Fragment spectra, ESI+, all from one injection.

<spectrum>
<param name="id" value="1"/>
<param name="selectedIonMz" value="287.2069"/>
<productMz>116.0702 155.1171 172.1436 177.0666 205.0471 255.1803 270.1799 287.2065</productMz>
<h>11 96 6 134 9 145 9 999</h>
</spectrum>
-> Precursor loses CH4O to 255.1803. Small ions: 116.0702 C5H10NO2+. Retention time: 3.6 min.

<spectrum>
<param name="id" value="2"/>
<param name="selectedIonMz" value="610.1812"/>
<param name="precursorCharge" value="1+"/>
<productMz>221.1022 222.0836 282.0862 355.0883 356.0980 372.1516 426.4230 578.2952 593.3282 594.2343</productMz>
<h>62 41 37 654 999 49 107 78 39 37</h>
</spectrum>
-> Reads as siloxane background ion. A better scan would help confirm this. (p = 0.93). Retention time: 4.1 min.

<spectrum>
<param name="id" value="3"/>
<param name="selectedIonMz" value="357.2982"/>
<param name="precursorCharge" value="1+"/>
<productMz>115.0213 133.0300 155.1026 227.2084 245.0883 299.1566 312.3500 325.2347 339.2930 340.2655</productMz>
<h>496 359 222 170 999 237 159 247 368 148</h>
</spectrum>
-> Best ion formula, uncertain: C21H41O4+. Some main peaks are unassigned, so the spectrum may be mixed. Retention time: 4.5 min.

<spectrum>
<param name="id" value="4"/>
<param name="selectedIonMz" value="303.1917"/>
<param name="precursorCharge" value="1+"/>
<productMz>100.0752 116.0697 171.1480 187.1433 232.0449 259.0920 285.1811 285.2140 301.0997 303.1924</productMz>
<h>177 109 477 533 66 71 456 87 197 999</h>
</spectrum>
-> Precursor loses H2O to 285.1811. Small ions: 116.0697 C5H10NO2+. Retention time: 5.2 min.

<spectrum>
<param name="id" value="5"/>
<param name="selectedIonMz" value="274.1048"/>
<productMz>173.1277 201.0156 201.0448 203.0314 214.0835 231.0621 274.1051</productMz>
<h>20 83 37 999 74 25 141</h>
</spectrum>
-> No confident match or formula. Retention time: 6.1 min.

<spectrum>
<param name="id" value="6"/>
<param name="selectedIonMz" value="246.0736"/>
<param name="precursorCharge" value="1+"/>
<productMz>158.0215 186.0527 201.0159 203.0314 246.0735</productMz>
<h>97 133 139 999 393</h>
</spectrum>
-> Precursor loses C2H7N to 201.0159, C2H4O2 to 186.0527. Retention time: 6.8 min.

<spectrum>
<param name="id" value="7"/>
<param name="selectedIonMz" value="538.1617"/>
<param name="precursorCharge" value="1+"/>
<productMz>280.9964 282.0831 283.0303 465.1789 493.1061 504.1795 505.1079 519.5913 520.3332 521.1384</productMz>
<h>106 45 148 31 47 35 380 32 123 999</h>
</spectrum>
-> Ranked ion formulas (unconfirmed): C22H33N3NaO7S2+, score 0.23; C24H32N3O7S2+, score 0.11. Retention time: 6.9 min.

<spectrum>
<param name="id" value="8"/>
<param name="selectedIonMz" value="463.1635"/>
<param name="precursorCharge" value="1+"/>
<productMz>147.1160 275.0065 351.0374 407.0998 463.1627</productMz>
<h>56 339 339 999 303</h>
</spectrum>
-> Small ions: 147.1160 C11H15+. Ranked ion formulas (unconfirmed): C29H23N2O4+, score 0.09. Retention time: 7.7 min.

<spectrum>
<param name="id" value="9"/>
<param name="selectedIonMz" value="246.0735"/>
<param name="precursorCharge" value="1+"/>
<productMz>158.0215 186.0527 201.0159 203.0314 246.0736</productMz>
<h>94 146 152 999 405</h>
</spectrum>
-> Precursor loses C2H7N to 201.0159, C2H4O2 to 186.0527. Retention time: 8.1 min.

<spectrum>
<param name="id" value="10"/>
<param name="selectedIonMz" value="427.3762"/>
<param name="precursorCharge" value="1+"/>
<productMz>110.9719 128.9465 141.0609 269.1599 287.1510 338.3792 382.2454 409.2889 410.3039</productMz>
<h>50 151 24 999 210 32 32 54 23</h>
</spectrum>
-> The ion is C26H51O4+. A better scan would help confirm this. Some main peaks are unassigned, so the spectrum may be mixed. Retention time: 8.4 min.

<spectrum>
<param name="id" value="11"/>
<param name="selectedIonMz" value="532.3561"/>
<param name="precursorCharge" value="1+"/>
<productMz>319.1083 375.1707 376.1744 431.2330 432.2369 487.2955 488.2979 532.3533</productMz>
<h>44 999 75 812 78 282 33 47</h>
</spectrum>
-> Ranked ion formulas (unconfirmed): C38H46NO+, score 0.23. Retention time: 9.4 min.

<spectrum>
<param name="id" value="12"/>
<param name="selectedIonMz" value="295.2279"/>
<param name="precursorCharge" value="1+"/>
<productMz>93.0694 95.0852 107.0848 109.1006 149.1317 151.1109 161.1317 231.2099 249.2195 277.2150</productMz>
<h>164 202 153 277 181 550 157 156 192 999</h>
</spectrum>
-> Small ions: 161.1317 C12H17+, 149.1317 C11H17+, 109.1006 C8H13+, 107.0848 C8H11+, 95.0852 C7H11+, 93.0694 C7H9+. Retention time: 9.5 min.

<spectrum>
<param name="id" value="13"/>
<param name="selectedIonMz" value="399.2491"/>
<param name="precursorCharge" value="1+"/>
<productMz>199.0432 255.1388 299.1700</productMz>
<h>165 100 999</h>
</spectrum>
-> The ion is C18H40O7P+. A better scan would help confirm this. Some main peaks are unassigned, so the spectrum may be mixed. Retention time: 9.7 min.

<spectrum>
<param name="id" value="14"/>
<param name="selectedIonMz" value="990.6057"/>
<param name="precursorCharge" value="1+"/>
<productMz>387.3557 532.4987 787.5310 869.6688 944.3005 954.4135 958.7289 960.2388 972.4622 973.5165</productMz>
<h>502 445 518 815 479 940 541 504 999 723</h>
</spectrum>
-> The ion is C58H90NO8P2+. Another ion of the same compound would help confirm this. Some main peaks are unassigned, so the spectrum may be mixed. Retention time: 10.6 min.

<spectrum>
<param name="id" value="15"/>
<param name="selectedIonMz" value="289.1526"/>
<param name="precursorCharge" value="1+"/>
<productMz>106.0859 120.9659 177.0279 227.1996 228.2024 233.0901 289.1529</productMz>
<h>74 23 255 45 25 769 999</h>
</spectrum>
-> Likely formula C12H27O4P ([M+Na]+, ion C12H27NaO4P+). Class: Organic phosphoric acids and derivatives. (p = 0.90). Retention time: 11.2 min.
Structure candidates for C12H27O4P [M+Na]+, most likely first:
- Triisobutyl phosphate, CC(C)COP(=O)(OCC(C)C)OCC(C)C, p=0.26
- Tributyl phosphate, CCCCOP(=O)(OCCCC)OCCCC, p=0.25
- not listed, p=0.49
Annotated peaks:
- m/z 289.1529 C12H27NaO4P+ (precursor)
- m/z 233.0901 C8H19NaO4P+ (C4H8 lost)
- m/z 177.0279 C4H11NaO4P+ (C8H16 lost)

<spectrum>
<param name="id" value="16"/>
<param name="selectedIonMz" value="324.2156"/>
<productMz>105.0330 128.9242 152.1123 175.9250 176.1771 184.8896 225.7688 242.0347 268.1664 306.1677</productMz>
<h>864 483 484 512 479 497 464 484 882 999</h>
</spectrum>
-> Best ion formula, uncertain: C18H30NO4+. Retention time: 11.2 min.

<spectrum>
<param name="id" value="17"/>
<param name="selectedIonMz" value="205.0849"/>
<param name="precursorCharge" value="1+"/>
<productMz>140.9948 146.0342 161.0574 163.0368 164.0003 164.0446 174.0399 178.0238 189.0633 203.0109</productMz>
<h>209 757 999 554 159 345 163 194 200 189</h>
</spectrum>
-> No annotation. Retention time: 11.3 min.

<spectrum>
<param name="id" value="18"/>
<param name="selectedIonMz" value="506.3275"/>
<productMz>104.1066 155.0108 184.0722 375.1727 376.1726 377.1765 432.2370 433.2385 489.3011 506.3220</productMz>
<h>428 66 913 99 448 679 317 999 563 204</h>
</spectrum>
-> Precursor loses NH3 to 489.3011. Small ions: 104.1066 C5H14NO+. Retention time: 11.6 min.

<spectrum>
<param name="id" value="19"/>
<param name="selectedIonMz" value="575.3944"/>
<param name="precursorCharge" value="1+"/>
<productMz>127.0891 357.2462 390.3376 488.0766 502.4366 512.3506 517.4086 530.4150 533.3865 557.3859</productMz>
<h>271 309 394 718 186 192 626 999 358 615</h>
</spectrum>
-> Precursor loses H2O to 557.3859, C2H2O to 533.3865. Retention time: 12.1 min.

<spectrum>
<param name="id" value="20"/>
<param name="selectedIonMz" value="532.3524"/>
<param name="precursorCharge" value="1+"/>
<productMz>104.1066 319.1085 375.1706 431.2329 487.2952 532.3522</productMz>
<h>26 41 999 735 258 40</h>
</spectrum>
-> Precursor loses C2H7N to 487.2952. Ranked ion formulas (unconfirmed): C31H51NO4P+, score 0.32. Retention time: 12.6 min.

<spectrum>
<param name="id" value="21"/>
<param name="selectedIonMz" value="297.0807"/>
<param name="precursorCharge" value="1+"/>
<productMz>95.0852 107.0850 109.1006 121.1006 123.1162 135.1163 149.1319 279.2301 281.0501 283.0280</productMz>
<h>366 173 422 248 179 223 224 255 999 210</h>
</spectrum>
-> Reads as siloxane background ion. A better scan would help confirm this. (p = 0.93). Retention time: 12.9 min.

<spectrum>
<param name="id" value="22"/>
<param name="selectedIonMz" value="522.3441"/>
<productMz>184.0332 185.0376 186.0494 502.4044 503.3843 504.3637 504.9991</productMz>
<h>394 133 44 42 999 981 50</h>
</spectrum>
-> The ion is C26H51NO7P+. The selected precursor is its M+2 isotope peak. Retention time: 13.4 min.

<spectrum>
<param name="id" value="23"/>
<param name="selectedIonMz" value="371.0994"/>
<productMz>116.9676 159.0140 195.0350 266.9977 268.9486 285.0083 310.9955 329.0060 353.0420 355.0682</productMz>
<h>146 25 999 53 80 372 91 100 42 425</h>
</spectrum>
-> Reads as siloxane background ion. (p = 0.95). Retention time: 13.6 min.

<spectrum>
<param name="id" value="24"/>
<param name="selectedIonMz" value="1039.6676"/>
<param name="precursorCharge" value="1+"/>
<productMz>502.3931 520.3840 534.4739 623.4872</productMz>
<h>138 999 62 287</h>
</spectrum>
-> Best ion formula, uncertain: C52H101N2O14P2+. A better scan would help confirm this. Some main peaks are unassigned, so the spectrum may be mixed. Retention time: 13.8 min.

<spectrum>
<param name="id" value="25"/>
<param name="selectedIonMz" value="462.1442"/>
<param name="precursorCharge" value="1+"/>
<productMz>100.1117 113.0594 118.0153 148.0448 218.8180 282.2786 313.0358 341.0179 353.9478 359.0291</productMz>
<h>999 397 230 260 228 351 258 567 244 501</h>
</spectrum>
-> Small ions: 113.0594 C6H9O2+, 100.1117 C6H14N+. Retention time: 14.2 min.

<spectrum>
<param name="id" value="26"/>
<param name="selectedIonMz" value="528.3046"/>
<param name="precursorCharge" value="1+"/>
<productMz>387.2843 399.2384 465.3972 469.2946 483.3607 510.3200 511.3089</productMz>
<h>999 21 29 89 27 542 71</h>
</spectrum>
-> Best ion formula, uncertain: C27H47NO7P+. Retention time: 15.0 min.

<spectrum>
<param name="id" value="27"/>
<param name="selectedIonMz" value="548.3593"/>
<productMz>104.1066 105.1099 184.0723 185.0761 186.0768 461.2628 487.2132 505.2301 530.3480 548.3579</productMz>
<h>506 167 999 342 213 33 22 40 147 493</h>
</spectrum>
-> Tentatively the lipid LPC 20:3 (C28H52NO7P, [M+H]+). The selected precursor is its M+2 isotope peak. (p = 0.51). Retention time: 15.2 min.

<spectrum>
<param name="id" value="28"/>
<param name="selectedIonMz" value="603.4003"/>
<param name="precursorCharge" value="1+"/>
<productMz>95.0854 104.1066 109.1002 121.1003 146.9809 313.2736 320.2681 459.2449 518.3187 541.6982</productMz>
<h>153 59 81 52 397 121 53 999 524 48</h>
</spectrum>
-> Small ions: 121.1003 C9H13+, 109.1002 C8H13+, 104.1066 C5H14NO+, 95.0854 C7H11+. Retention time: 15.3 min.

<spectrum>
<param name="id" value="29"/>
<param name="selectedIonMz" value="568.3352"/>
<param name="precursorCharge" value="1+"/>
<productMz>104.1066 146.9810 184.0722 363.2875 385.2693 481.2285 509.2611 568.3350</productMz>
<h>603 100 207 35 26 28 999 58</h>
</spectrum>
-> Likely formula C28H52NO7P ([M+Na]+, ion C28H52NNaO7P+). Class: Glycerophospholipids. (p = 0.92). Retention time: 15.3 min.
Annotated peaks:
- m/z 568.3350 C28H52NNaO7P+ (precursor)
- m/z 509.2611 C25H43NaO7P+ (C3H9N lost)
- m/z 146.9810 C2H5NaO4P+
- m/z 104.1066 C5H14NO+

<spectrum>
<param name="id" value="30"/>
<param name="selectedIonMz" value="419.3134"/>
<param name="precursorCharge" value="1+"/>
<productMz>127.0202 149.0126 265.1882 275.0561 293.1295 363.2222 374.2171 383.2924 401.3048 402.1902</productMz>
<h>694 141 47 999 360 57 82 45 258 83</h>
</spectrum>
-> Best ion formula, uncertain: C26H43O4+. Some main peaks are unassigned, so the spectrum may be mixed. Retention time: 15.5 min.

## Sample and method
Species: Mus musculus
Instrument: LTQ Orbitrap Velos Pro
Study design: Lipidomics of mouse lung after infection with wild-type or mutant H7N9 influenza virus, compared with mock inoculation. Lungs were collected at 1, 2, 4 and 7 days after infection with about 5 biological replicates per group.
Preparation in this study: Lung homogenized in ammonium bicarbonate; MPLEx chloroform/methanol extraction, lipid (organic) phase analysed by LC-MS/MS on LTQ Orbitrap Velos Pro, positive mode.
Time: 2 days
Method: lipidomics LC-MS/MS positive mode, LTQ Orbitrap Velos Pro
Material: lung
Project: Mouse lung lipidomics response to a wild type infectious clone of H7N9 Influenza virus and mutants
Tags: omics, lipidomics, H7N9
MassIVE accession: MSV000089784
